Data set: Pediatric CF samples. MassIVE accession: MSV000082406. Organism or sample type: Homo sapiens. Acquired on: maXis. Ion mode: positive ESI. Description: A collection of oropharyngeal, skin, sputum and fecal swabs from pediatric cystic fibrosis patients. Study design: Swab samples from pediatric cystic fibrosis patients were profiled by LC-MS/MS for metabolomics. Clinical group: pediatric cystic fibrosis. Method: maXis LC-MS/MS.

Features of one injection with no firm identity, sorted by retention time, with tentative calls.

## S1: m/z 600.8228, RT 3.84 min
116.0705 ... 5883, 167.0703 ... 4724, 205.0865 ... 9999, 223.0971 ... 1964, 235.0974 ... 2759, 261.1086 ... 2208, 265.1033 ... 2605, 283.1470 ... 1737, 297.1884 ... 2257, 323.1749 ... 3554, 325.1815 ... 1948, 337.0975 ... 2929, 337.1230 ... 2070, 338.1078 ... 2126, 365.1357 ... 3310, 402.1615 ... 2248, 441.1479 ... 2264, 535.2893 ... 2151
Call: By mass alone: 167.0703 C9H11O3+, 116.0705 C5H10NO2+.

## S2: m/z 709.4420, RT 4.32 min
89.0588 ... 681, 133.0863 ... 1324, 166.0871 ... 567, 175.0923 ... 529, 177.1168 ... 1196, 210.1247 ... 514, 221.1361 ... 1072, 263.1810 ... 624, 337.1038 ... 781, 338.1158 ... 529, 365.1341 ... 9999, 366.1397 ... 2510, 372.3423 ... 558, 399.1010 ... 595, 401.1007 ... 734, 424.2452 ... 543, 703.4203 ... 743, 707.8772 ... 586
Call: By mass alone: 133.0863 C6H13O3+, 89.0588 C4H9O2+.

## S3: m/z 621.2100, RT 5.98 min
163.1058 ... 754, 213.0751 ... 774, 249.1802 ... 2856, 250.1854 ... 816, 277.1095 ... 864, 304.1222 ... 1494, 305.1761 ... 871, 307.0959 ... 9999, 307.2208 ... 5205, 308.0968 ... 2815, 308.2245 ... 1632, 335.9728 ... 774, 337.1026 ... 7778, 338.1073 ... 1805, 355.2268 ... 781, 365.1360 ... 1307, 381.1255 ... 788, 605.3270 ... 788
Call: Formula candidates: C25H37N2O16+ (87% of fragment height).

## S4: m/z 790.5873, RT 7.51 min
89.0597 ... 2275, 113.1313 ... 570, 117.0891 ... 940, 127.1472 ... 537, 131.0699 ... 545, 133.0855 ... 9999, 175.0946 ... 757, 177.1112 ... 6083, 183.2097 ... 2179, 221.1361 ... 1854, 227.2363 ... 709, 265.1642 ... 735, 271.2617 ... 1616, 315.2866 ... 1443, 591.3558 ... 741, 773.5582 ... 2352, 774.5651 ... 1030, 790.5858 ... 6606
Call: Best ion formula, uncertain: C39H84NO14+.
Peak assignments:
- 89.0597 = C4H9O2+
- 113.1313 = C8H17+
- 127.1472 = C9H19+
- 131.0699 = C6H11O3+
- 133.0855 = C6H13O3+
- 177.1112 = C8H17O4+
- 183.2097 = C13H27+
- 227.2363 = C15H31O+
- 265.1642 = C12H25O6+
- 271.2617 = C17H35O2+
- 591.3558 = C26H55O14+ (C13H29N lost)
- 773.5582 = C39H81O14+ (NH3 lost)
- 790.5858 = C39H84NO14+ precursor
Possible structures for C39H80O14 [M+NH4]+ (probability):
- CCCCCCCCCCCCCOCCOCCOCCOCCOCCOCCOCCOCCOCCOCCOCCOCCOCCO: 22%
- CC(C)CCCCCCCCCCOCCOCCOCCOCCOCCOCCOCCOCCOCCOCCOCCOCCOCCO: 4%
- not listed: 74%

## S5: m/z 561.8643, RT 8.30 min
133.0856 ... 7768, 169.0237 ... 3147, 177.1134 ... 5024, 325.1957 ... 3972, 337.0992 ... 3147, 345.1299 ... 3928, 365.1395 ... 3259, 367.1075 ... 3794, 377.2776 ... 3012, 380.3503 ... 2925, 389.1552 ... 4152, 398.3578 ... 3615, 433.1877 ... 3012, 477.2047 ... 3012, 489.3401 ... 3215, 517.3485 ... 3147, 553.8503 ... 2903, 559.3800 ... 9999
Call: By mass alone: 169.0237 C6H5N2O4+, 133.0856 C6H13O3+. Possible markers: 133.0856 (polyethylene glycol unit).

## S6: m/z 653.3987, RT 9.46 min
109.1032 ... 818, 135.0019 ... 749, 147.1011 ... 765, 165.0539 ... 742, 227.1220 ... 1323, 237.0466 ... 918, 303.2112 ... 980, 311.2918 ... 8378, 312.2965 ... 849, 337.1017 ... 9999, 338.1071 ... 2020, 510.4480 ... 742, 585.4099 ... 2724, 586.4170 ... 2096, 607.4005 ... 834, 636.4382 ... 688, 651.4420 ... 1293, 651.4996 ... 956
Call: By mass alone: 147.1011 C7H15O3+.

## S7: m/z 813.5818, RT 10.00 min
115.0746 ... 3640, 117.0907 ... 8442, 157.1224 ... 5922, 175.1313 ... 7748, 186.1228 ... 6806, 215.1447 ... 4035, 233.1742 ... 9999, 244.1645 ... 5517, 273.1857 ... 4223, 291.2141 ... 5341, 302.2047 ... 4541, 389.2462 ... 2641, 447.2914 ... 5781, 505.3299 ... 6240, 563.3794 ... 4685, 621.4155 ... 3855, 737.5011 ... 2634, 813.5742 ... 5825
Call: By mass alone: 157.1224 C9H17O2+, 117.0907 C6H13O2+.

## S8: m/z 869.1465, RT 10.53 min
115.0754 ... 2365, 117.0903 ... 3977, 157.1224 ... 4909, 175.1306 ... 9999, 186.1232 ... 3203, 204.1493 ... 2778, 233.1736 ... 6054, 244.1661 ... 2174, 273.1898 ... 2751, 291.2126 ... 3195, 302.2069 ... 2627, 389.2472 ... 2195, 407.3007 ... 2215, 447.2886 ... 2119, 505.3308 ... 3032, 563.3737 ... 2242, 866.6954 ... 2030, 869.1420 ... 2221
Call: By mass alone: 157.1224 C9H17O2+, 115.0754 C6H11O2+.

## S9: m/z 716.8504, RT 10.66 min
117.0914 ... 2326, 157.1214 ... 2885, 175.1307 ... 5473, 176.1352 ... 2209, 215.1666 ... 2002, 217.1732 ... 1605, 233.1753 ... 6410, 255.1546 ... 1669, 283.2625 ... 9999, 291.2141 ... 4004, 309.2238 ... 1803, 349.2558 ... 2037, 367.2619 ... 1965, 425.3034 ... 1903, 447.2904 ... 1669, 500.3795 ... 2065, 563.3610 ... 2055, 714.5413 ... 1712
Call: By mass alone: 117.0914 C6H13O2+.

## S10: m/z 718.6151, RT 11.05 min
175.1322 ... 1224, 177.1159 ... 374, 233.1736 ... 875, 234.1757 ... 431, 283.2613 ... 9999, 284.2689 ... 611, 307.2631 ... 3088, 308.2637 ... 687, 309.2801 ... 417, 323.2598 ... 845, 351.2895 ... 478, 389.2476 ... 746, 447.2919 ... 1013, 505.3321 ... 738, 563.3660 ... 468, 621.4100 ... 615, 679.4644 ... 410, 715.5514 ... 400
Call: Formula candidates: C41H84NO8+ (55% of fragment height).

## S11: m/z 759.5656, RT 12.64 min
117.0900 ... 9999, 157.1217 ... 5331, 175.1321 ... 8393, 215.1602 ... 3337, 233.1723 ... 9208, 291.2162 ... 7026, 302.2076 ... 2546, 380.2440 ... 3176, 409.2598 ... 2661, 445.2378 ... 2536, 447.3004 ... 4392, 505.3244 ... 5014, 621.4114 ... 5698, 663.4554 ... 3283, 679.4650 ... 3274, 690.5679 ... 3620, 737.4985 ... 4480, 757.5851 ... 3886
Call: Best ion formula, uncertain: C42H81NO8P+. The selected precursor is its M+1 isotope peak.

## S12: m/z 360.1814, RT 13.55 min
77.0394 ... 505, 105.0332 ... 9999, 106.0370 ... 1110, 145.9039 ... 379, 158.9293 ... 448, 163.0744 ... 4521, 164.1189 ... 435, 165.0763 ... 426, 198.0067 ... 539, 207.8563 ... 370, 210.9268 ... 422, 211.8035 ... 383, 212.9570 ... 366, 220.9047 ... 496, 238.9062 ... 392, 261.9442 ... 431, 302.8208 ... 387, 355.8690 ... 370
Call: Best ion formula, uncertain: C20H26NO5+. This scan alone may not settle the call.
Peak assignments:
- 105.0332 = C7H5O+
- 163.0744 = C10H11O2+ (C10H15NO3 lost)
